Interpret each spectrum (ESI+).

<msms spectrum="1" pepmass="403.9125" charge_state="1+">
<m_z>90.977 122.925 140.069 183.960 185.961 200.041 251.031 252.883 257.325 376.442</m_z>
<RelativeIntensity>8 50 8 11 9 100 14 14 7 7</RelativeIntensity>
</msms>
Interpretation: Likely inorganic or metal-containing ion. A better scan would help confirm this. Estimated probability 0.78. RT 36 s.

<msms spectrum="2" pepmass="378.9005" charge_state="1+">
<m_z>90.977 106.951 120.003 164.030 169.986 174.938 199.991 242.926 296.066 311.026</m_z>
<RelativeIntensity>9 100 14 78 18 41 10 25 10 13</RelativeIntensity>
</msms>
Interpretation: Probably not a sample metabolite as such: salt cluster ion, C5HO6F6Na3K+. Estimated probability 0.73. RT 37 s.

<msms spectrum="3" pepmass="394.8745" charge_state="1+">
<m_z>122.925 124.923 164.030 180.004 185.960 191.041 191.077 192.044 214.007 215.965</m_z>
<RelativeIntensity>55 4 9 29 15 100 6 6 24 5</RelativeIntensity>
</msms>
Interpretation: Likely inorganic or metal-containing ion. A better scan would help confirm this. Estimated probability 0.78. RT 37 s.

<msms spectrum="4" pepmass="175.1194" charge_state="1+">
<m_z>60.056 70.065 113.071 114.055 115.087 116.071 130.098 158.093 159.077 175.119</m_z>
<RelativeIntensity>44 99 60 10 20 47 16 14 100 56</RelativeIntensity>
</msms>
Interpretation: Likely Arginine, NC(N)=NCCCC(N)C(=O)O (C6H14N4O2, [M+H]+). Class: Carboxylic acids and derivatives. Estimated probability 0.88. RT 37 s.
Peak assignments: 175.119 = C6H15N4O2+ (precursor); 158.093 = C6H12N3O2+ (NH3 lost); 130.098 = C5H12N3O+ (CH3NO lost); 116.071 = C5H10NO2+ (*CCCC(N)C(=O)O); 115.087 = C5H11N2O+ (CH4N2O lost); 114.055 = C5H8NO2+ (CH7N3 lost); 113.071 = C5H9N2O+ (CH6N2O lost); 70.065 = C4H8N+
Possible structures for C6H14N4O2 [M+H]+ (probability): 0.88 Arginine, NC(N)=NCCCC(N)C(=O)O; 0.12 not listed

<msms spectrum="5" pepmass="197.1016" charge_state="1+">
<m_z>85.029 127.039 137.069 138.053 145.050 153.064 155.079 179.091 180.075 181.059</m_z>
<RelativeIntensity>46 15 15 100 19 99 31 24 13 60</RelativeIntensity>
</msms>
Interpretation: Precursor loses NH3 to 180.075, H2O to 179.091. Formula: undetermined. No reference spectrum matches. RT 37 s.

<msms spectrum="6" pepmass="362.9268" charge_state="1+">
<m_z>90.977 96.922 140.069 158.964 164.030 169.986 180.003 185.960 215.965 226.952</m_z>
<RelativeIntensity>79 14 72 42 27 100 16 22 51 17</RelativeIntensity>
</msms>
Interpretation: Likely inorganic or metal-containing ion. Estimated probability 0.80. RT 38 s.

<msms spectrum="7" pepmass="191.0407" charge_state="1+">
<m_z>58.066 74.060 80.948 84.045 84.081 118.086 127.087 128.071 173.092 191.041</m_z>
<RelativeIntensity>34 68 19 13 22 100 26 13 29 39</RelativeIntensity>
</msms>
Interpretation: Formula: undetermined. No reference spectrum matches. RT 39 s.

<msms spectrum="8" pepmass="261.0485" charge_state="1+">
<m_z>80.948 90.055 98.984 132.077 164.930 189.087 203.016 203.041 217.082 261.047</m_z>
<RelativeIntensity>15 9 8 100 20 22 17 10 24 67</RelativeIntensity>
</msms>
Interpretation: Composition C7H14KN2O6+; not identified further. This ion alone may not settle the call. RT 39 s.

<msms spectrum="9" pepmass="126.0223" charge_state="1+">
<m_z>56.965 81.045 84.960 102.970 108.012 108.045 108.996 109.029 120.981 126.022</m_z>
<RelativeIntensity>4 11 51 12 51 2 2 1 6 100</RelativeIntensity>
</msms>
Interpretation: Taurine, NCCS(=O)(=O)O; C2H7NO3S, [M+H]+. No standard was run. RT 40 s.

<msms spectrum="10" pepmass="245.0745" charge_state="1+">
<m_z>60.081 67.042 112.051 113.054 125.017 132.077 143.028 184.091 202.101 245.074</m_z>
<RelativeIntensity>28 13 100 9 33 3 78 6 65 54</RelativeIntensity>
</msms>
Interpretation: Composition C7H14N2NaO6+; not identified further. This ion alone may not settle the call. RT 40 s.

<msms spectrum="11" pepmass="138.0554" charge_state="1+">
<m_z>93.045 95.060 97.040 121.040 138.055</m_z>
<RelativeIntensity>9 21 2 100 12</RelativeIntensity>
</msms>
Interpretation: Best ion formula, uncertain: C7H8NO2+. A better scan would help confirm this. Much of the strong signal is not assigned to this ion. RT 41 s.

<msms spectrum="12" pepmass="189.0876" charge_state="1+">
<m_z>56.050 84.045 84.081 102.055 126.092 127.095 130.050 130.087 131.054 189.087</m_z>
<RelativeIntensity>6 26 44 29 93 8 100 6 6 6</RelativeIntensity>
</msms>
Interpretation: C7H13N2O4+; most likely C7H12N2O4 as [M+H]+. No structure assigned. Estimated probability 0.78. RT 41 s.
Peak assignments: 189.087 = C7H13N2O4+ (precursor); 130.087 = C6H12NO2+ (CHNO2 lost); 130.050 = C5H8NO3+ (C2H5NO lost); 102.055 = C4H8NO2+ (C3H5NO2 lost); 84.081 = C5H10N+; 84.045 = C4H6NO+; 56.050 = C3H6N+
Possible structures for C7H12N2O4 [M+H]+ (probability): 0.28 Aceglutamide, CC(=O)NC(CCC(N)=O)C(=O)O; 0.72 not listed

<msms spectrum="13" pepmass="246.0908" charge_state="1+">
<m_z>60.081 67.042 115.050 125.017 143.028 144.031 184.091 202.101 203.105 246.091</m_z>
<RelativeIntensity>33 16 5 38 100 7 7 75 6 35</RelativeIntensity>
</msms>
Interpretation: C9H16N3O3S+; most likely C9H16N3O3S as [M]+. No structure assigned. Estimated probability 0.71. RT 42 s.
Peak assignments: 246.091 = C9H16N3O3S+ (precursor); 202.101 = C8H16N3OS+ (CO2 lost); 184.091 = C8H14N3S+ (CH2O3 lost); 143.028 = C5H7N2OS+; 125.017 = C5H5N2S+; 115.050 = C4H7N2O2+; 60.081 = C3H10N+

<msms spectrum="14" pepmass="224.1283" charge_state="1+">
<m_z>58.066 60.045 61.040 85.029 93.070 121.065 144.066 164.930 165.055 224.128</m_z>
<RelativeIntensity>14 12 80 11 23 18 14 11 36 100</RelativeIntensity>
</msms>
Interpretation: Best ion formula, uncertain: C12H18NO3+. Estimated probability 0.58. RT 42 s.
Peak assignments: 224.128 = C12H18NO3+ (precursor); 165.055 = C9H9O3+ (C3H9N lost); 144.066 = C6H10NO3+ (C6H8 lost); 121.065 = C8H9O+; 93.070 = C7H9+; 85.029 = C4H5O2+; 60.045 = C2H6NO+; 58.066 = C3H8N+

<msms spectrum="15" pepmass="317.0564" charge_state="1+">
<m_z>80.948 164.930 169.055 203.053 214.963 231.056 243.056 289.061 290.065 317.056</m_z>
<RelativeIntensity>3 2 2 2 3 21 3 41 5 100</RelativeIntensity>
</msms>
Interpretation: Precursor loses CO to 289.061, C3H2O3 to 231.056. Formula candidates: C10H13N4O6S+, score 0.11. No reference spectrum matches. RT 42 s.

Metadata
Source: Rattus norvegicus
Instrument: Q Exactive
Sex: female
Title: Nicotine Feeding Response Metabolomics
